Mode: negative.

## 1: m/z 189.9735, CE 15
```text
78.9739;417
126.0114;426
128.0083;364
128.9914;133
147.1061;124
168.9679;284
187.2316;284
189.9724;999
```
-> The ion is C6H5ClNO2S-. This scan alone may not settle the call. Observed at 420 s.

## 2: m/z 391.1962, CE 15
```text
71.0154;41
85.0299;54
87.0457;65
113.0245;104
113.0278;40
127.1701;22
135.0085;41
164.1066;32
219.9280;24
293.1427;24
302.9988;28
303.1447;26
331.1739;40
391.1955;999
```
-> Tentative composition C18H31O9-. Observed at 422 s.

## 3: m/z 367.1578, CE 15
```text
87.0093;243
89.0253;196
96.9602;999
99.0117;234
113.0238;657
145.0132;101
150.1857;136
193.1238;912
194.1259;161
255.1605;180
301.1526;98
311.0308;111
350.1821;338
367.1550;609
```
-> [M-H]- of C19H28O5S; best candidate, uncertain: dehydroepiandrosterone sulfate, CC12CCC3C(CC=C4CC(OS(=O)(=O)O)CCC43C)C1CCC2=O. Observed at 424 s.
Candidates for C19H28O5S [M-H]-, with the chance of each: dehydroepiandrosterone sulfate, CC12CCC3C(CC=C4CC(OS(=O)(=O)O)CCC43C)C1CCC2=O, p=0.56 | not listed, p=0.44
Assigned peaks: 87.0093 = C3H3O3- | 89.0253 = C3H5O3- | 96.9602 = HO4S- | 113.0238 = C5H5O3- | 193.1238 = C12H17O2- | 255.1605 = C14H23O4- | 367.1550 = precursor

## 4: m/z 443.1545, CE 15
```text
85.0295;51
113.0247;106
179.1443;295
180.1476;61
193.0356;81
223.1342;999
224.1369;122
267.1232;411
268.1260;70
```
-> Tentative composition C20H27O11-. Observed at 426 s.
Candidates for C20H28O11 [M-H]-, with the chance of each: CC12CCC(C(=O)OC3OC(C(=O)O)C(O)C(O)C3O)C(CCC(=O)O)C1CCC2=O, p=0.38 | not listed, p=0.62
Assigned peaks: 85.0295 = C4H5O2- | 113.0247 = C5H5O3- | 179.1443 = C12H19O- | 193.0356 = C6H9O7- | 223.1342 = C13H19O3- | 267.1232 = C14H19O5-

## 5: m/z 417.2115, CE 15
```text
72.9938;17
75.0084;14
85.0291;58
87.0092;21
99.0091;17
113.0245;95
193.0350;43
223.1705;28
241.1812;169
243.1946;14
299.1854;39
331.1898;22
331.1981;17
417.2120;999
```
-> C20H33O9-; most likely C20H34O9 as [M-H]-. No structure assigned. Observed at 426 s.
Assigned peaks: 72.9938 = C2HO3- | 75.0084 = C2H3O3- | 85.0291 = C4H5O2- | 87.0092 = C3H3O3- | 99.0091 = C4H3O3- | 113.0245 = C5H5O3- | 193.0350 = C6H9O7- | 223.1705 = C14H23O2- | 241.1812 = C14H25O3- | 299.1854 = C16H27O5- | 417.2120 = precursor

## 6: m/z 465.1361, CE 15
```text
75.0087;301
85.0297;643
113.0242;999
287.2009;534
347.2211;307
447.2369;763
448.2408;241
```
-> Tentative composition C20H26NaO11-. Another ion of the same compound would help confirm this. Observed at 427 s.
Assigned peaks: 75.0087 = C2H3O3- | 85.0297 = C4H5O2- | 113.0242 = C5H5O3-

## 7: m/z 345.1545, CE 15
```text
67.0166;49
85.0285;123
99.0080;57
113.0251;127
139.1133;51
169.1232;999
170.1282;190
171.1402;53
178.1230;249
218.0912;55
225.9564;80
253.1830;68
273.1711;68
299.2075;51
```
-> Tentative composition C16H25O8-. Observed at 427 s.
Assigned peaks: 85.0285 = C4H5O2- | 99.0080 = C4H3O3- | 113.0251 = C5H5O3- | 139.1133 = C9H15O- | 169.1232 = C10H17O2- | 171.1402 = C10H19O2- | 273.1711 = C14H25O5- (C2O3 lost)

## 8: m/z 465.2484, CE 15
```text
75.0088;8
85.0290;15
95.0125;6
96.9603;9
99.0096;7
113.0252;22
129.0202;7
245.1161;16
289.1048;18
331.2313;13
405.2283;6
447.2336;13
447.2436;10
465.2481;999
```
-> Tentative composition C25H37O8-. This scan alone may not settle the call. Observed at 430 s.

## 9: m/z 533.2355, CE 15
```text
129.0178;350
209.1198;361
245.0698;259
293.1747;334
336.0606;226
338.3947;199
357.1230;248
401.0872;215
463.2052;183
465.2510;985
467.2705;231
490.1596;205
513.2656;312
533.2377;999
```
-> The ion is C26H38NaO10-. Another ion of the same compound would help confirm this. Much of the strong signal is not assigned to this ion. Observed at 432 s.

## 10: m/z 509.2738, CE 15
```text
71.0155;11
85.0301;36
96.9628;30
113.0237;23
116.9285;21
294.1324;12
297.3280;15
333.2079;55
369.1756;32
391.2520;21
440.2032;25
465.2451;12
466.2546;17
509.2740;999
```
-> Tentative composition C27H41O9-. This scan alone may not settle the call. Observed at 434 s.

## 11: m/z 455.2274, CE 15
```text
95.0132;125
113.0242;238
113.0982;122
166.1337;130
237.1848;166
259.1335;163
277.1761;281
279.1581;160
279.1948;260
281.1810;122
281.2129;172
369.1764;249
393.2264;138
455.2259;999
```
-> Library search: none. No confident formula. Losses from the precursor: C6H8O6 to 279.1948. Observed at 434 s.

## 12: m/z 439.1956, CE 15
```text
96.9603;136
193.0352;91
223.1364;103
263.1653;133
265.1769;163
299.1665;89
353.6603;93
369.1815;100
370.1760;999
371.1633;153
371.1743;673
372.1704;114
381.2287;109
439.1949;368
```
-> Tentative composition C20H32NaO9-. Another ion of the same compound would help confirm this. Observed at 436 s.

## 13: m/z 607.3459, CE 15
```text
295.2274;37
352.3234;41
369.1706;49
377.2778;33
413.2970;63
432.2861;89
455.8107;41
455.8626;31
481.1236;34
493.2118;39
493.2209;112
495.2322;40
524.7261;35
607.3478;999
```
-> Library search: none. No confident formula. Observed at 436 s.

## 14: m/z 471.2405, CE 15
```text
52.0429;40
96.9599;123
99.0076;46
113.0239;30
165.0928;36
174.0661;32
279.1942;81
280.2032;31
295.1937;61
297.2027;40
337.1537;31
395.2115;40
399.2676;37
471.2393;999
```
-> The ion is C24H39O7S-. This scan alone may not settle the call. Observed at 439 s.

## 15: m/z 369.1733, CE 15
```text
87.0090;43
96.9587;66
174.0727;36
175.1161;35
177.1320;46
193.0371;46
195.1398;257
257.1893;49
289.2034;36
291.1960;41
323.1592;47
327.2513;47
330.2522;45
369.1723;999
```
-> [M-H]- of C19H30O5S, probably epiandrosterone sulfate, CC12CCC3C(CCC4CC(OS(=O)(=O)O)CCC43C)C1CCC2=O. Likely class: Steroids and steroid derivatives. This scan alone may not settle the call. Observed at 440 s.
Candidates for C19H30O5S [M-H]-, with the chance of each: epiandrosterone sulfate, CC12CCC3C(CCC4CC(OS(=O)(=O)O)CCC43C)C1CCC2=O, p=0.73 | 4-androsten-3beta,17beta-diol 17-sulfate, CC12CCC(O)C=C1CCC1C2CCC2(C)C(OS(=O)(=O)O)CCC12, p=0.04 | not listed, p=0.23
Assigned peaks: 87.0090 = C3H3O3- | 175.1161 = C9H19OS- | 177.1320 = C9H21OS- | 195.1398 = C12H19O2- | 257.1893 = C18H25O- | 291.1960 = C18H27O3- (CH2O2S lost) | 369.1723 = precursor

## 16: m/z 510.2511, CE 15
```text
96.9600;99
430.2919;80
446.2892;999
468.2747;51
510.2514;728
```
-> [M-H]- of C26H41NO7S; best candidate, uncertain: CC(CCC(=O)NCC(=O)O)C1CCC2C3CC=C4CC(OS(=O)(=O)O)CCC4(C)C3CCC12C. This scan alone may not settle the call. Observed at 440 s.
Candidates for C26H41NO7S [M-H]-, with the chance of each: CC(CCC(=O)NCC(=O)O)C1CCC2C3CC=C4CC(OS(=O)(=O)O)CCC4(C)C3CCC12C, p=0.52 | not listed, p=0.48
Assigned peaks: 96.9600 = HO4S- | 446.2892 = C26H40NO5- (O2S lost) | 510.2514 = precursor

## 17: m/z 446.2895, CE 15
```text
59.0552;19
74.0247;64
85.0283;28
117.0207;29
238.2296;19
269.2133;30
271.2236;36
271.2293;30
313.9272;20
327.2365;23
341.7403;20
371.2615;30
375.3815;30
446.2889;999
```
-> The ion is C26H40NO5-. This scan alone may not settle the call. Observed at 442 s.

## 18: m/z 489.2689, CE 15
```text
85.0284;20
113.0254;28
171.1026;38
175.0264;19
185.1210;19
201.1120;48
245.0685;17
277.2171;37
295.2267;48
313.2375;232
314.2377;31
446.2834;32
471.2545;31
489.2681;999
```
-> Tentative composition C24H41O10-. Observed at 446 s.
Candidates for C24H42O10 [M-H]-, with the chance of each: 9-Hydroxy-10-O-glucuronoside-12Z-octadecenoate, CCCCCC=CCC(OC1OC(C(=O)O)C(O)C(O)C1O)C(O)CCCCCCCC(=O)O, p=0.14 | 12-Hydroxy-13-O-glucuronoside-octadec-9Z-enoate, CCCCCC(O)C(CC=CCCCCCCCC(=O)O)OC1OC(C(=O)O)C(O)C(O)C1O, p=0.10 | 12-O-Glucuronoside-13-hydroxyoctadec-9Z-enoate, CCCCCC(OC1OC(C(=O)O)C(O)C(O)C1O)C(O)CC=CCCCCCCCC(=O)O, p=0.06 | 10-Hydroxy-octadec-12Z-enoate-9-glucuronide, CCCCCC=CCC(O)C(CCCCCCCC(=O)O)OC1OC(C(=O)O)C(O)C(O)C1O, p=0.05 | not listed, p=0.65
Assigned peaks: 85.0284 = C4H5O2- | 113.0254 = C5H5O3- | 171.1026 = C9H15O3- | 175.0264 = C6H7O6- | 201.1120 = C10H17O4- | 245.0685 = C10H13O7- | 277.2171 = C18H29O2- | 295.2267 = C18H31O3- | 313.2375 = C18H33O4- | 489.2681 = precursor

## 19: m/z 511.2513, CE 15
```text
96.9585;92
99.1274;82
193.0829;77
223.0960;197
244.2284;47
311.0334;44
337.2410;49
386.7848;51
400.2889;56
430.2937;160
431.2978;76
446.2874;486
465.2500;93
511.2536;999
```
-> The ion is C24H40NaO10-. Another ion of the same compound would help confirm this. Observed at 446 s.

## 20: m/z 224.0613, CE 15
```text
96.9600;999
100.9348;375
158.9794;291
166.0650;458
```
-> Reads as multiply charged ion. Another ion of the same compound would help confirm this. Observed at 447 s.

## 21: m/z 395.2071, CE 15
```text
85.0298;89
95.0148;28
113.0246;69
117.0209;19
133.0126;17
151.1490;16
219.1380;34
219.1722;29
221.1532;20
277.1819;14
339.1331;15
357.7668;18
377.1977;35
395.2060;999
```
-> C21H31O7-; most likely C21H32O7 as [M-H]-. No structure assigned. Observed at 449 s.
Candidates for C21H32O7 [M-H]-, with the chance of each: 3,4,5-trihydroxy-6-(4-nonylphenoxy)oxane-2-carboxylic acid, CCCCCCCCCc1ccc(OC2OC(C(=O)O)C(O)C(O)C2O)cc1, p=0.20 | not listed, p=0.80
Assigned peaks: 85.0298 = C4H5O2- | 95.0148 = C5H3O2- | 113.0246 = C5H5O3- | 117.0209 = C4H5O4- | 151.1490 = C11H19- | 219.1380 = C14H19O2- | 221.1532 = C14H21O2- | 277.1819 = C17H25O3- | 377.1977 = C21H29O6- (H2O lost) | 395.2060 = precursor

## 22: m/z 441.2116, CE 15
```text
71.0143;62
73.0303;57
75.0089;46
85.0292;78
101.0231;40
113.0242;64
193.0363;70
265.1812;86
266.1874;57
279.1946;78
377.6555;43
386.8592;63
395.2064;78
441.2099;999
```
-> Tentative composition C22H33O9-. Observed at 450 s.
Assigned peaks: 71.0143 = C3H3O2- | 73.0303 = C3H5O2- | 75.0089 = C2H3O3- | 85.0292 = C4H5O2- | 101.0231 = C4H5O3- | 113.0242 = C5H5O3- | 193.0363 = C6H9O7- | 265.1812 = C16H25O3- | 279.1946 = C17H27O3- | 395.2064 = C21H31O7- (CH2O2 lost) | 441.2099 = precursor

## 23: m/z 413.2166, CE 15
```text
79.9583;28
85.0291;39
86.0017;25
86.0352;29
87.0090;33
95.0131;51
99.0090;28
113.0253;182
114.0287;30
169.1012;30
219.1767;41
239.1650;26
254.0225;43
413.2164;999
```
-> Tentative composition C21H33O8-. This scan alone may not settle the call. Observed at 451 s.
Assigned peaks: 85.0291 = C4H5O2- | 87.0090 = C3H3O3- | 95.0131 = C5H3O2- | 99.0090 = C4H3O3- | 113.0253 = C5H5O3- | 169.1012 = C13H13- | 219.1767 = C15H23O- | 239.1650 = C14H23O3- | 413.2164 = precursor

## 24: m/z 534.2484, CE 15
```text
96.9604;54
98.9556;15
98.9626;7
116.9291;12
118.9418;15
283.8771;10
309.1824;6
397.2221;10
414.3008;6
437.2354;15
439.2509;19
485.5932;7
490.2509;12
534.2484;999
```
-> [M+Na-2H]- of C26H43NO7S; best candidate, uncertain: Sulfoglycolithocholic acid, CC(CCC(=O)NCC(=O)O)C1CCC2C3CCC4CC(OS(=O)(=O)O)CCC4(C)C3CCC12C. Another ion of the same compound would help confirm this. Observed at 455 s.
Assigned peaks: 96.9604 = HO4S- | 309.1824 = C19H26NaO2- | 414.3008 = C24H41NNaO3- | 534.2484 = precursor

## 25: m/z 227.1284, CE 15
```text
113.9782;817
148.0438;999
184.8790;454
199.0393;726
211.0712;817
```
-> The ion is C12H19O4-. This scan alone may not settle the call. Much of the strong signal is not assigned to this ion. Observed at 456 s.

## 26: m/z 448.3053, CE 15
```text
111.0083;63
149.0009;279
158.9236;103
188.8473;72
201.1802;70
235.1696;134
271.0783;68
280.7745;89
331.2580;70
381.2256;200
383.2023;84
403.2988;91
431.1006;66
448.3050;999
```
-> Tentative composition C26H42NO5-. This scan alone may not settle the call. Observed at 460 s.

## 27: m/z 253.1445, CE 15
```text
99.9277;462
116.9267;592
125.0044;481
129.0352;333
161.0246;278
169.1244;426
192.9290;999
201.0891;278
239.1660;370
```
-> Tentative composition C14H21O4-. Much of the strong signal is not assigned to this ion. Observed at 460 s.

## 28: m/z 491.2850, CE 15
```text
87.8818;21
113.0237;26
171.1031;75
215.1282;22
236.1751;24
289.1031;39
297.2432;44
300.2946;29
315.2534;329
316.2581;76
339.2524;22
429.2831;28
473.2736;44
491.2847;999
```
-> Tentative composition C24H43O10-. Observed at 462 s.
Assigned peaks: 113.0237 = C5H5O3- | 171.1031 = C9H15O3- | 215.1282 = C11H19O4- | 297.2432 = C18H33O3- | 315.2534 = C18H35O4- | 339.2524 = C20H35O4- | 429.2831 = C23H41O7- (CH2O3 lost) | 473.2736 = C24H41O9- (H2O lost) | 491.2847 = precursor

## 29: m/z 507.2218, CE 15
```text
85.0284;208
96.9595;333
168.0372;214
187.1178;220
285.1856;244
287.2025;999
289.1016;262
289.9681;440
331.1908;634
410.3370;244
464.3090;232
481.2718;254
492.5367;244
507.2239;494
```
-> Tentative composition C26H35O10-. This scan alone may not settle the call. Much of the strong signal is not assigned to this ion. Observed at 463 s.

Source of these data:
Instrument: Waters SYNAPT G2-S
